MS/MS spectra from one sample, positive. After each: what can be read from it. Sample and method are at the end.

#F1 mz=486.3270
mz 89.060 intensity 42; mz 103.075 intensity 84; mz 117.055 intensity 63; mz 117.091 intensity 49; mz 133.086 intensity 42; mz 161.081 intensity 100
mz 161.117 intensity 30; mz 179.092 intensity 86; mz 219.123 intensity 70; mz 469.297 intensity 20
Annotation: Ion C22H48NO10+, likely [M+NH4]+ of C22H44O10; structure open. Class: Carboxylic acids and derivatives. A better scan would help confirm this. (p = 0.89). tR 4.0 min.
Peak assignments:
  89.060: C4H9O2+
  103.075: C5H11O2+
  117.055: C5H9O3+
  117.091: C6H13O2+
  133.086: C6H13O3+
  161.081: C7H13O4+
  161.117: C8H17O3+
  179.092: C7H15O5+
  219.123: C10H19O5+

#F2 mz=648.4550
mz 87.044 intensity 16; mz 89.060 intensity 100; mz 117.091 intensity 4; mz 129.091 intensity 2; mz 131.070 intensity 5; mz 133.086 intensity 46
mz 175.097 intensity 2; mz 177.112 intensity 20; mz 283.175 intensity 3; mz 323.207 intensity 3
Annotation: Ion C30H66NO13+, likely [M+NH4]+ of C30H62O13; structure open. Class: Organooxygen compounds. (p = 0.78). tR 4.0 min.
Peak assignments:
  87.044: C4H7O2+
  89.060: C4H9O2+
  131.070: C6H11O3+
  133.086: C6H13O3+
  177.112: C8H17O4+
Ranked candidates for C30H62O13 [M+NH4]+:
  0.10 CC(CO)OCC(C)OCC(C)OCC(C)OCC(C)OCC(C)OCCOCCOCCOCCOCCOCCO (in silico)
  0.03 CCCCCCOCCOCCOCCOCCOCCOCCOCCOCCOCCOCCOCCOCCO
  0.87 other

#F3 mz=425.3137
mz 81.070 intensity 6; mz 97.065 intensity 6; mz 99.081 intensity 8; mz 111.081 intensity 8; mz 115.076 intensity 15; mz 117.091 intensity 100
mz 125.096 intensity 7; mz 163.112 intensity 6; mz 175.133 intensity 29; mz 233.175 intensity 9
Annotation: Likely PPG (7), CC(O)COC(C)COC(C)COC(C)COC(C)COC(C)COC(C)CO or a close isomer (C21H44O8, [M+H]+). Class: Organooxygen compounds. (p = 0.76). tR 4.0 min.
Peak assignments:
  81.070: C6H9+
  97.065: C6H9O+
  99.081: C6H11O+
  111.081: C7H11O+
  115.076: C6H11O2+
  117.091: C6H13O2+
  125.096: C8H13O+
  163.112: C11H15O+
  175.133: C9H19O3+
  233.175: C12H25O4+
Ranked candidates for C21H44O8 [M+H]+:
  0.33 PPG (7), CC(O)COC(C)COC(C)COC(C)COC(C)COC(C)COC(C)CO
  0.05 OCCCOCCCOCCCOCCCOCCCOCCCOCCCO
  0.04 CC(O)COCC(C)OCC(C)OCC(C)OCC(C)OCC(C)OCC(C)O
  0.58 other

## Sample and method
Study organism: Homo sapiens
MS platform: Q Exactive
Study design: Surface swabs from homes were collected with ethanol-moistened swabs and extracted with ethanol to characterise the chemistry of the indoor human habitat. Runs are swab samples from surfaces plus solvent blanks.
Extract: ethanol
Material: surface swab
Setting: house
Dataset: Homechem LCMS data
